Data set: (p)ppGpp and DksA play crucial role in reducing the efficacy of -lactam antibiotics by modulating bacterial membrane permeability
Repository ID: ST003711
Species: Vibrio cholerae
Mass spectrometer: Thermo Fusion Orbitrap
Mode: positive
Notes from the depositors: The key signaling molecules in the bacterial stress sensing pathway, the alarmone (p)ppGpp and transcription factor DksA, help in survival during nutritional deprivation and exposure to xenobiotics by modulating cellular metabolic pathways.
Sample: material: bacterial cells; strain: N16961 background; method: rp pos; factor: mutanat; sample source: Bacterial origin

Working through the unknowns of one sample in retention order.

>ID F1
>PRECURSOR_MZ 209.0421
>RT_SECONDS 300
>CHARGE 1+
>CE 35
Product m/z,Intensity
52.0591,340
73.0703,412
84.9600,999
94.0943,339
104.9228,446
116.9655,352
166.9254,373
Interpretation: Reads as inorganic or metal-containing ion. Confidence 0.65.

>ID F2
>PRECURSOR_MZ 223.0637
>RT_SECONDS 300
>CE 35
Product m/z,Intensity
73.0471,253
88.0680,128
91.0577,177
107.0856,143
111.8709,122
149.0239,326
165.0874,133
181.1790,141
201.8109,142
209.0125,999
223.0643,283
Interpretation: Reads as metal adduct ion. Confidence 0.55.

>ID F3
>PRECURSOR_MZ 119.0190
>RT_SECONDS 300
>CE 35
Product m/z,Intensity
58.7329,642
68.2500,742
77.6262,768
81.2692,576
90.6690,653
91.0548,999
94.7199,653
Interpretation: Probably not a sample metabolite as such: magnesium adduct ion, MgC2H7O4+. A better scan would help confirm this. Confidence 0.73.

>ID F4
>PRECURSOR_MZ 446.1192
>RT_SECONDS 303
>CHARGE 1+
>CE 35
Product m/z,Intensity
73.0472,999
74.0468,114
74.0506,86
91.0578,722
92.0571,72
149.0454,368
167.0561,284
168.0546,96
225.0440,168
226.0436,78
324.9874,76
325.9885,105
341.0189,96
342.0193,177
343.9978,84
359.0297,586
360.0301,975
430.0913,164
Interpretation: Reads as siloxane background ion. Confidence 0.95.

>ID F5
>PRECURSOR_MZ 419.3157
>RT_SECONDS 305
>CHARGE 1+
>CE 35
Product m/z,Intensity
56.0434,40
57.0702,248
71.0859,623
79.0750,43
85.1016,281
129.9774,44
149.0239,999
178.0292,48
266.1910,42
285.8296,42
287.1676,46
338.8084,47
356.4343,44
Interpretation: Fragments with one fitting formula: 85.1016 C6H13+, 71.0859 C5H11+, 57.0702 C4H9+. Formula candidates: C26H43O4+, score 0.79. The first would be C26H42O4 as [M+H]+. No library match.

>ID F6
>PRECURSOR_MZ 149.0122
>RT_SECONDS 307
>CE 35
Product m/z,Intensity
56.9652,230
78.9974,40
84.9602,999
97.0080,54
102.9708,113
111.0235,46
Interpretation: Probably not a sample metabolite as such: calcium adduct ion, CaC3H9O4+. Confidence 0.96. The spectrum may be mixed.

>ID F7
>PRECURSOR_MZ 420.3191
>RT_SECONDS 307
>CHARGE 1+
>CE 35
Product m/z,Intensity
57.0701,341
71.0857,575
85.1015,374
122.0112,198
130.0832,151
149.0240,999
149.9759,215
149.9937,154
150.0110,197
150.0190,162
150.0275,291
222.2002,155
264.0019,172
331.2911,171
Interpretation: [M+H]+ of C26H42O4; a weak lead is Diisononyl phthalate, CC(C)CCCCCCOC(=O)c1ccccc1C(=O)OCCCCCCC(C)C or something close to it. Class: Benzene and substituted derivatives. The selected precursor is its M+1 isotope peak. Confidence 0.54.

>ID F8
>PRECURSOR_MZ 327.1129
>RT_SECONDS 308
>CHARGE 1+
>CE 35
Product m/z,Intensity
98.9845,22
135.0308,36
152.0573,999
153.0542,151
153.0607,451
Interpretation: Ion formula probably C12H16N5O6+. The selected precursor is its M+1 isotope peak. Confidence 0.85.

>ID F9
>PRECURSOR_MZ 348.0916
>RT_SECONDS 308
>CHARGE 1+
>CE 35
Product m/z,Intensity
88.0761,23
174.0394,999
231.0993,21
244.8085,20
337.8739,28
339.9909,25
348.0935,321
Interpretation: Ion formula probably C12H15N5NaO6+. This ion alone may not settle the call. Confidence 0.85.

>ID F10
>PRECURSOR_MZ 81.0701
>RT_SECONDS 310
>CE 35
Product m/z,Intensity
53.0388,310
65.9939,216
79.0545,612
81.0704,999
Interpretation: Neutral losses: C2H4 to 53.0388. Ion formula probably C6H9+. May be an in-source fragment.

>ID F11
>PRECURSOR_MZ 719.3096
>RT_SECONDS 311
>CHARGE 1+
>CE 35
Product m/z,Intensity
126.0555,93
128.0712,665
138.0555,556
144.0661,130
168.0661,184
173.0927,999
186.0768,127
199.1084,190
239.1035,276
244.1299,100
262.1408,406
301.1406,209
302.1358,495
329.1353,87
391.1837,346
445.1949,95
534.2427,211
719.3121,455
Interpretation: Ion C29H47N6O15+, likely [M+H]+ of C29H46N6O15; structure open. Class: Carboxylic acids and derivatives. Confidence 0.83.
Chance of each structure: CC(=O)NC1C(O)OC(CO)C(O)C1OC(C)C(=O)NC(C)C(=O)NC(CCC(=O)NC(CCCC(N)C(=O)O)C(=O)NC(C)C(=O)O)C(=O)O as [M+H-H2O]+ 6%; CC(=O)NC1C2OCC(O2)C(O)C1OC(C)C(=O)NC(C)C(=O)NC(CCC(=O)NC(CCCC(N)C(=O)O)C(=O)NC(C)C(=O)O)C(=O)O as [M+H]+ (in silico) 6%; CC(=O)NC1C2OCC(O2)C(O)C1OC(C)C(=O)NC(C)C(=O)NC(CCC(=O)O)C(=O)NC(CCCC(N)C(=O)O)C(=O)NC(C)C(=O)O as [M+H]+ 3%; something else 85%

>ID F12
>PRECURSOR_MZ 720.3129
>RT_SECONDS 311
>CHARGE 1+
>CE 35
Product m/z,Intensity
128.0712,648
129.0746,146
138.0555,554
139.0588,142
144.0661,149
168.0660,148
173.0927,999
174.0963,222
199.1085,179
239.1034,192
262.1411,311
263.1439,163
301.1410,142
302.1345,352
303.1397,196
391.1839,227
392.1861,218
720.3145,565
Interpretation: Ion C29H47N6O15+, likely [M+H]+ of C29H46N6O15; structure open. Class: Carboxylic acids and derivatives. The selected precursor is its M+1 isotope peak. Confidence 0.77.

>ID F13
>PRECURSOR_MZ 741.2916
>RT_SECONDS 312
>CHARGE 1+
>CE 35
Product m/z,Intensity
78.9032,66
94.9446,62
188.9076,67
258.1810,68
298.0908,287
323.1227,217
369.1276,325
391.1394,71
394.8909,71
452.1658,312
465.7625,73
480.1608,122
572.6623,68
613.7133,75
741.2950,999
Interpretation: Ion C29H46N6NaO15+, likely [M+Na]+ of C29H46N6O15; structure open. Class: Carboxylic acids and derivatives. This ion alone may not settle the call. Confidence 0.77.

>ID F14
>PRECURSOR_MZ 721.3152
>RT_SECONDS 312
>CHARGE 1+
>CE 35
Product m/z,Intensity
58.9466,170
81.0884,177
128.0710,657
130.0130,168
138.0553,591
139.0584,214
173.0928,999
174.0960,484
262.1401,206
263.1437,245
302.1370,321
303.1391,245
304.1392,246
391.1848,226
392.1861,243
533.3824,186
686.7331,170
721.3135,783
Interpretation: Fragments with one fitting formula: 173.0928 C7H13N2O3+, 138.0553 C7H8NO2+, 128.0710 C6H10NO2+. Formula candidates: C40H50FN2O5S2+, score 0.08. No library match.

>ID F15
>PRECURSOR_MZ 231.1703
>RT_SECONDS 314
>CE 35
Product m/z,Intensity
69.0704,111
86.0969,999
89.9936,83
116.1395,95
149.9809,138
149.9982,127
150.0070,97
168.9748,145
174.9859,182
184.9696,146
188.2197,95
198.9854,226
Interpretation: Ion formula probably C11H23N2O3+. Class: Carboxylic acids and derivatives. Confidence 0.55.
Chance of each structure for C11H22N2O3 [M+H]+: Leucylvaline, CC(C)CC(N)C(=O)NC(C(=O)O)C(C)C 10%; something else 90%
